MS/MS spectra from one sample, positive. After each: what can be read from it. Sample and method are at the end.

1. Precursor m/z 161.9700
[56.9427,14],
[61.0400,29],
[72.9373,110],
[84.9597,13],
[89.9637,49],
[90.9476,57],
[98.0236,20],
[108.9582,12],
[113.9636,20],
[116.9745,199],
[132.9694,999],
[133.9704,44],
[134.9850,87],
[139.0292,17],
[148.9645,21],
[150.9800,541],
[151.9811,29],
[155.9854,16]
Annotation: Likely inorganic or metal-containing ion. Confidence 0.80. Observed at 12.1 min.

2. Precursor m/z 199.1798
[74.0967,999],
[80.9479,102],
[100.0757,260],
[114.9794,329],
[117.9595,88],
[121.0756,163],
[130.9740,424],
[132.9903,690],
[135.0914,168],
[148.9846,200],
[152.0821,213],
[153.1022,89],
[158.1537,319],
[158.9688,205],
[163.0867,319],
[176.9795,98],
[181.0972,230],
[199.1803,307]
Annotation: Ion formula probably C11H23N2O+. A better scan would help confirm this. Much of the strong signal is not assigned to this ion. Observed at 9.1 min.

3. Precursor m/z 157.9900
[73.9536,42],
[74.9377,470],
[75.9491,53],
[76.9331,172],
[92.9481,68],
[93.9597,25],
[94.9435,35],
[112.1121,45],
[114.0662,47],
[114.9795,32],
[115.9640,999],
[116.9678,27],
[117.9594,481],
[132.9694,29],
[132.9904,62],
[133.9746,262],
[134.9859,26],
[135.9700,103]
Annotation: Likely inorganic or metal-containing ion. Confidence 0.80. Observed at 11.9 min.

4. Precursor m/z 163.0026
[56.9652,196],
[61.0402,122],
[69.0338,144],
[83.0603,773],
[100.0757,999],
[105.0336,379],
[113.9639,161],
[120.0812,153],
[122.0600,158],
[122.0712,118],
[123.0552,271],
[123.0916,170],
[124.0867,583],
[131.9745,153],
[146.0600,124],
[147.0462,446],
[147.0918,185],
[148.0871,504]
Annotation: Formula: undetermined. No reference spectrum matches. Observed at 7.7 min.

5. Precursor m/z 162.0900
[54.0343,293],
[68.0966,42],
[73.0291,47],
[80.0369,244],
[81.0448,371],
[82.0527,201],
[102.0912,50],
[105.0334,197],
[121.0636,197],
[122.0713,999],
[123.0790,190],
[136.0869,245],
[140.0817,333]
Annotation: Fragments with one fitting formula: 122.0713 C6H8N3+, 54.0343 C3H4N+. Formula: undetermined. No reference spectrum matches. Observed at 11.6 min.

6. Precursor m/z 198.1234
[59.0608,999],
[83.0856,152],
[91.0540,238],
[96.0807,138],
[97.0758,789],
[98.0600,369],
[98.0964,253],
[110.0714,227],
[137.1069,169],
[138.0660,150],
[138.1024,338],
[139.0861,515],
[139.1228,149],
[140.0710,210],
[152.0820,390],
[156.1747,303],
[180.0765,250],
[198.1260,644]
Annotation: C9H16N3O2+; most likely C9H15N3O2 as [M+H]+. No structure assigned. Confidence 0.76. Observed at 11.8 min.
Peaks: 152.0820 = C7H10N3O+; 140.0710 = C7H10NO2+; 139.1228 = C8H15N2+; 139.0861 = C7H11N2O+; 138.1024 = C7H12N3+; 138.0660 = C6H8N3O+; 137.1069 = C8H13N2+; 110.0714 = C5H8N3+; 98.0964 = C6H12N+; 98.0600 = C5H8NO+; 97.0758 = C5H9N2+; 96.0807 = C6H10N+; 91.0540 = C7H7+; 83.0856 = C6H11+; 59.0608 = C2H7N2+

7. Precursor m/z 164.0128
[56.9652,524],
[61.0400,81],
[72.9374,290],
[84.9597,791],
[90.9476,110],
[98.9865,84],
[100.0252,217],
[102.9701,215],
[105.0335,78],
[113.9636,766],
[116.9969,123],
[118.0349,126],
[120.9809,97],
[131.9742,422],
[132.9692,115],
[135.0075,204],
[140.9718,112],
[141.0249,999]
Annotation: Formula: undetermined. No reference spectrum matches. Observed at 12.0 min.

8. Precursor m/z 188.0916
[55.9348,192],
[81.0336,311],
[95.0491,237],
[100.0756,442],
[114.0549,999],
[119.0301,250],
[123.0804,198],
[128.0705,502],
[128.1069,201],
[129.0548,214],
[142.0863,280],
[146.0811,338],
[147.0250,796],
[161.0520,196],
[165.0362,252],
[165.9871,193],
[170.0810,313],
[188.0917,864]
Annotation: C8H14NO4+; most likely C8H13NO4 as [M+H]+. No structure assigned. Confidence 0.78. Observed at 12.5 min.
Peaks: 188.0917 = precursor; 170.0810 = C8H12NO3+; 146.0811 = C6H12NO3+; 142.0863 = C7H12NO2+; 129.0548 = C6H9O3+; 128.0705 = C6H10NO2+; 114.0549 = C5H8NO2+; 100.0756 = C5H10NO+; 95.0491 = C6H7O+; 81.0336 = C5H5O+

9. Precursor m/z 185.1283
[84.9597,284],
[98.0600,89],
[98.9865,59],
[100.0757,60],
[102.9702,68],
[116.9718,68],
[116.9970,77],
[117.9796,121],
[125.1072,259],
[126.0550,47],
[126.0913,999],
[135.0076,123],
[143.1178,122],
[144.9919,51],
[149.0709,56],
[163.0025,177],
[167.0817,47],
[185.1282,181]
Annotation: C9H17N2O2+; most likely C9H16N2O2 as [M+H]+. No structure assigned. Confidence 0.76. Observed at 12.5 min.
Peaks: 185.1282 = precursor; 143.1178 = C7H15N2O+; 126.0913 = C7H12NO+; 126.0550 = C6H8NO2+; 125.1072 = C7H13N2+; 100.0757 = C5H10NO+; 98.0600 = C5H8NO+
Structure candidates for C9H16N2O2 [M+H]+, most likely first: N-[3-(2-oxopyrrolidin-1-yl)propyl]acetamide, CC(=O)NCCCN1CCCC1=O, p=46%; none of these, p=54%

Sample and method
Sample origin: Homo sapiens
MS platform: Q Exactive
Preparation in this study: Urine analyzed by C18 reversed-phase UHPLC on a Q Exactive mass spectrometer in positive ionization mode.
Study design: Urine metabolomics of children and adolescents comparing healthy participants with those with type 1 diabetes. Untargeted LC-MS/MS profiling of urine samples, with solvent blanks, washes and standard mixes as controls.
Method: C18 RP-UHPLC positive mode, Q Exactive
Clinical group: healthy
Material: urine
Title: SEED Grants - - Urine
Repository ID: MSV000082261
